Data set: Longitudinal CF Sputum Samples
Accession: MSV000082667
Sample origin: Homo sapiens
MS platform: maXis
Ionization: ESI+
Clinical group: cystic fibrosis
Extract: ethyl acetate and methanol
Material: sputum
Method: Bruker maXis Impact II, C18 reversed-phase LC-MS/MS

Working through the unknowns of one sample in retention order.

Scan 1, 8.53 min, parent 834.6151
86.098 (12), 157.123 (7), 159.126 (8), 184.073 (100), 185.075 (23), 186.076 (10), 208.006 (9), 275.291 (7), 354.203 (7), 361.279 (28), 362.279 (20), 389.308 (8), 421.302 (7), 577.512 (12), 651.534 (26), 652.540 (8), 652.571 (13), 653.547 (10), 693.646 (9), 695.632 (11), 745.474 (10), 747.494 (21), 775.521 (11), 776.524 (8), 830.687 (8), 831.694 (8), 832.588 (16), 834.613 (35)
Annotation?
Tentative composition C47H90KNO6P+. Another ion of the same compound would help confirm this.

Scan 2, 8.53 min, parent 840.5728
163.146 (6), 184.073 (100), 184.143 (5), 185.142 (6), 208.004 (6), 247.147 (6, C19H19+), 353.090 (5), 363.284 (7), 389.310 (6), 403.286 (6), 519.355 (6), 556.082 (7), 577.528 (10, C34H74O4P+), 617.426 (5), 652.531 (10), 653.556 (12), 654.551 (12), 654.610 (6), 655.560 (29), 656.567 (31), 657.596 (6), 659.599 (5), 698.649 (5), 777.519 (6), 779.553 (9), 781.506 (7), 836.611 (6), 838.592 (5)
What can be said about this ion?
Likely the lipid PS 40:4 (C46H82NO10P, [M+H]+).

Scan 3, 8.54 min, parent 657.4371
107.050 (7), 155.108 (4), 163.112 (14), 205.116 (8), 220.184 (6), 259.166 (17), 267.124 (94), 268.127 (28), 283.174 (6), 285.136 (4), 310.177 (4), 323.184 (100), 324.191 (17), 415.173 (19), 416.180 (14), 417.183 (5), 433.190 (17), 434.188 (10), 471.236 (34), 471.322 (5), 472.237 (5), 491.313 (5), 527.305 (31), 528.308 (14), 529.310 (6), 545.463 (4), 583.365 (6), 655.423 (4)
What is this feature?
Tentative composition C39H61O8+. This scan alone may not settle the call.

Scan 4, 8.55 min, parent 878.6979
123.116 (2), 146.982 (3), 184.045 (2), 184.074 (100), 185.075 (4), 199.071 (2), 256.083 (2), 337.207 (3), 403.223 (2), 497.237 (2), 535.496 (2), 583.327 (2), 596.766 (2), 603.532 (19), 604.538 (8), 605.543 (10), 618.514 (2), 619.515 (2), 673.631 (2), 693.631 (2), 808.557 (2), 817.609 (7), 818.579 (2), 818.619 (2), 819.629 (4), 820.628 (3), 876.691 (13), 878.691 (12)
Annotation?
Tentative composition C52H97NO7P+. This scan alone may not settle the call.

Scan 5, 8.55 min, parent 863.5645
85.069 (5), 121.103 (4), 163.149 (7), 165.165 (4), 184.071 (10), 185.073 (4), 200.088 (5), 236.237 (4), 264.273 (6), 267.294 (4), 380.257 (6), 388.291 (4), 435.219 (5), 441.139 (4), 520.515 (9), 548.312 (4), 569.212 (5), 603.534 (100, C39H71O4+), 603.720 (4), 604.542 (31, C39H72O4+•), 605.551 (46, C39H73O4+), 606.553 (20), 677.550 (4), 723.662 (5), 750.497 (4), 773.583 (4), 801.562 (4), 844.613 (5)
What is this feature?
Ion C45H84O13P+, likely [M+H]+ of C45H83O13P; structure open. Likely class: Glycerophospholipids.

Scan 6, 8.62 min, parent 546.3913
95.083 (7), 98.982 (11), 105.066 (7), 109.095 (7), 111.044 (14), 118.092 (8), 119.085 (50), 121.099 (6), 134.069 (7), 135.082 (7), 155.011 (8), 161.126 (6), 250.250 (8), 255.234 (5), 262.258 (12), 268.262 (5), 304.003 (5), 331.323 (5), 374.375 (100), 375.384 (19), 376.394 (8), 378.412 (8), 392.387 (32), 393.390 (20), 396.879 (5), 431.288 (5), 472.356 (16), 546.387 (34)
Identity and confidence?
Fragments with one fitting formula: 119.085 C9H11+, 111.044 C6H7O2+, 105.066 C3H9N2O2+.

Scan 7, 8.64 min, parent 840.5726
104.108 (4), 106.075 (5), 149.095 (4), 155.024 (3), 182.130 (4), 184.072 (100), 185.075 (10), 191.144 (4), 203.183 (5), 204.079 (5, C8H15NO3P+), 208.999 (4), 212.102 (6), 275.209 (3), 295.178 (3), 337.274 (4, C21H37O3+), 498.375 (4), 551.357 (3), 578.520 (5), 579.521 (4), 583.289 (4), 612.623 (4), 653.548 (19), 654.553 (5), 655.569 (30), 656.562 (18, C42H74NO4+), 696.641 (5), 781.519 (5), 838.553 (4)
What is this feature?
Likely the lipid PS 40:4 (C46H82NO10P, [M+H]+).

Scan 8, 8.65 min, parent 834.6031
107.087 (4), 121.099 (8), 146.979 (6), 163.146 (7), 184.073 (100), 185.075 (9), 186.075 (5), 207.993 (4), 263.242 (4), 361.272 (16, C23H37O3+), 362.280 (6, C19H41NO3P+), 363.283 (11), 389.303 (5, C25H41O3+), 390.309 (7), 633.162 (4), 649.522 (7), 651.530 (12), 653.554 (6), 695.647 (4), 747.489 (10), 773.504 (5), 775.520 (6), 776.590 (6, C46H83NO6P+ (C2H2O2 lost)), 777.601 (4), 830.718 (4), 832.557 (4), 832.606 (5), 834.594 (15, precursor)
Which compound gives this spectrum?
Likely the lipid PC 40:6 (C48H84NO8P, [M+H]+). This scan alone may not settle the call.

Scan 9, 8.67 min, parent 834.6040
146.979 (7), 184.072 (100), 185.077 (24), 186.076 (7), 207.997 (10), 215.176 (4), 255.156 (4), 361.266 (15), 362.275 (4), 363.279 (4), 474.373 (8), 492.474 (4), 577.513 (7), 629.559 (5, C38H78O4P+), 633.523 (4), 649.512 (4), 651.530 (10), 653.551 (6), 695.627 (4), 748.478 (5), 772.573 (4), 775.530 (6), 776.584 (6), 777.542 (5, C45H78O8P+ (C3H7N lost)), 777.598 (8), 824.969 (4), 832.574 (4), 834.599 (17, precursor)
Best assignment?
Ion C48H85NO8P+, likely [M+H]+ of C48H84NO8P; structure open. Likely class: Glycerophospholipids. This scan alone may not settle the call.

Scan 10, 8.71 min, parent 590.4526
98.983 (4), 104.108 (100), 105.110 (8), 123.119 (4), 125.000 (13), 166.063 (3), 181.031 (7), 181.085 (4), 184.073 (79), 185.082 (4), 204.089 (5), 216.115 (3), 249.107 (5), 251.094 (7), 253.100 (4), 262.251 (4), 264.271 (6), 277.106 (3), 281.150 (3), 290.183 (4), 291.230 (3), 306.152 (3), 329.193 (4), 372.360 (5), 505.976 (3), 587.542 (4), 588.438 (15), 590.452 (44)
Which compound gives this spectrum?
Tentative composition C32H65NO6P+. This scan alone may not settle the call.

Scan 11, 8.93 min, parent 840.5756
121.105 (4), 144.100 (4), 178.126 (3), 184.073 (100), 255.203 (3), 265.243 (4), 307.303 (4), 315.208 (4), 321.304 (4), 337.272 (4), 363.285 (5), 365.303 (4), 389.304 (7, C25H41O3+), 584.328 (5), 632.589 (4), 653.556 (8), 655.561 (23, C43H75O4+), 656.563 (11), 657.561 (4), 696.647 (4), 777.545 (3), 778.604 (6), 780.559 (5), 783.528 (4), 785.531 (7, C43H78O10P+ (C3H5N lost)), 836.676 (4), 837.686 (4), 838.620 (7)
Annotation?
Likely the lipid PS 40:4 (C46H82NO10P, [M+H]+).

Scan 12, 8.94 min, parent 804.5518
86.098 (4), 105.113 (2), 125.002 (3), 146.982 (19), 164.990 (3), 184.073 (100), 185.077 (9), 186.083 (2), 361.276 (5), 385.270 (3), 465.240 (3), 599.506 (2), 603.538 (6), 619.526 (3), 621.485 (12), 622.495 (5), 623.496 (6, C34H72O7P+), 624.502 (2), 625.520 (13), 626.518 (2), 745.474 (9), 746.487 (4), 747.495 (5, C43H72O8P+ (C3H7N lost)), 749.506 (15, C43H74O8P+ (C3H5N lost)), 750.504 (2), 762.536 (2), 801.663 (3), 804.551 (14, precursor)
Annotation?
Likely the lipid PC 38:7 (C46H78NO8P, [M+H]+).

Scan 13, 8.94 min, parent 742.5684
123.115 (2), 125.000 (2), 146.981 (4), 164.994 (2), 184.073 (100), 185.079 (3), 265.251 (3), 267.261 (2), 337.277 (2), 341.315 (1), 463.222 (2), 537.526 (5), 556.515 (2), 559.475 (2), 599.490 (1), 601.517 (6, C39H69O4+), 602.534 (3), 602.569 (3), 603.531 (14, C39H71O4+), 604.519 (2), 605.549 (31, C39H73O4+), 680.487 (1), 681.485 (2), 683.503 (9), 684.500 (3), 685.504 (1), 704.453 (1), 742.575 (4, precursor)
What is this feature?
Ion C42H81NO7P+, likely [M+H]+ of C42H80NO7P; structure open. Likely class: Glycerophospholipids.

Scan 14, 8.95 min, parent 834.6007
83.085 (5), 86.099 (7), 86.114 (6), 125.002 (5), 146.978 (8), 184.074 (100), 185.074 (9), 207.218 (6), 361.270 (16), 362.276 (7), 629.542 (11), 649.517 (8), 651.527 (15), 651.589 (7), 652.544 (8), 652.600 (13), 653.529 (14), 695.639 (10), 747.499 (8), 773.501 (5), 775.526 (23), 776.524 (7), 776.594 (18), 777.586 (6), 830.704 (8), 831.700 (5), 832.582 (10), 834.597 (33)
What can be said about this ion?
Ion formula C48H85NO8P+; adduct and structure open.

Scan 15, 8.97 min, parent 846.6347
117.081 (4), 146.981 (7), 154.091 (4), 184.073 (100), 185.082 (4), 195.097 (3), 204.082 (3), 281.319 (3), 289.248 (3), 364.327 (3), 432.232 (3), 541.260 (3), 603.558 (4), 605.537 (3), 661.547 (3), 663.565 (3), 783.535 (3), 785.540 (6), 786.554 (5), 787.570 (10), 788.593 (6, C47H83NO6P+ (C3H6O lost)), 789.576 (7, C47H82O7P+ (C3H7N lost)), 790.582 (7), 791.587 (8), 843.603 (4), 844.567 (3), 844.614 (6), 846.628 (10, precursor)
Best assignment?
Tentatively the lipid PC O-42:7 (C50H88NO7P, [M+H]+). This scan alone may not settle the call.

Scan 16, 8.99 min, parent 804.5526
86.095 (6, C5H12N+), 146.981 (15), 164.006 (3), 164.989 (3), 184.073 (100), 185.075 (13), 186.077 (4), 361.272 (5, C23H37O3+), 386.280 (5, C21H41NO3P+), 389.310 (2), 599.509 (4), 601.510 (3), 603.529 (5), 619.513 (3), 620.525 (2), 621.486 (14), 622.477 (5, C33H69NO7P+), 623.494 (3), 625.513 (13), 626.511 (5), 745.473 (9), 746.481 (4), 747.489 (4), 749.508 (11, C43H74O8P+ (C3H5N lost)), 750.504 (5, C42H73NO8P+ (C4H6 lost)), 800.665 (2), 802.668 (5), 804.547 (16, precursor)
Which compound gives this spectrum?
Likely the lipid PC 38:7 (C46H78NO8P, [M+H]+).

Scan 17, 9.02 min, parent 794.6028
86.096 (1), 146.982 (2), 184.074 (100), 185.079 (7), 265.248 (1), 341.311 (1), 342.305 (1), 352.284 (2), 605.549 (19, C39H73O4+), 606.550 (16), 607.557 (7), 608.553 (1), 653.548 (3), 654.558 (1), 655.552 (2), 735.527 (3), 736.534 (1), 737.544 (4), 738.544 (2), 792.594 (2), 794.601 (8)
What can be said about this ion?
Tentatively the lipid PC O-38:5 (C46H84NO7P, [M+H]+). This scan alone may not settle the call.

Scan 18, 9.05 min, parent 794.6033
111.117 (1), 146.982 (5), 184.073 (100), 185.075 (7), 186.074 (2), 339.296 (1), 341.301 (2), 352.285 (2), 589.551 (1), 591.569 (3), 604.538 (2), 605.550 (18, C39H73O4+), 606.556 (16), 607.555 (5), 608.557 (1), 611.527 (1), 613.552 (2), 653.553 (3), 656.567 (1), 733.519 (3), 734.526 (2), 735.527 (7, C43H76O7P+ (C3H9N lost)), 736.533 (4), 737.544 (10, C43H78O7P+ (C3H7N lost)), 738.552 (3), 791.578 (2), 792.575 (3), 794.603 (15, precursor)
What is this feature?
Tentatively the lipid PC O-38:5 (C46H84NO7P, [M+H]+). This scan alone may not settle the call.

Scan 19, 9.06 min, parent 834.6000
146.979 (29), 184.072 (100), 185.076 (13), 207.999 (4), 262.253 (7, C18H32N+), 337.284 (9, C18H42O3P+), 341.313 (4), 361.274 (20, C23H37O3+), 389.303 (13, C25H41O3+), 391.313 (4), 490.472 (5), 629.536 (5), 649.511 (14), 650.531 (11), 651.532 (25), 652.529 (9, C42H70NO4+), 652.601 (11, C44H78NO2+), 653.532 (8), 695.649 (15), 773.495 (11), 773.544 (4, C46H78O7P+ (C2H7NO lost)), 775.519 (17), 776.530 (9), 776.599 (14), 777.522 (7), 831.687 (8), 832.592 (30), 834.601 (44, precursor)
Annotation?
Likely the lipid PC 40:6 (C48H84NO8P, [M+H]+).
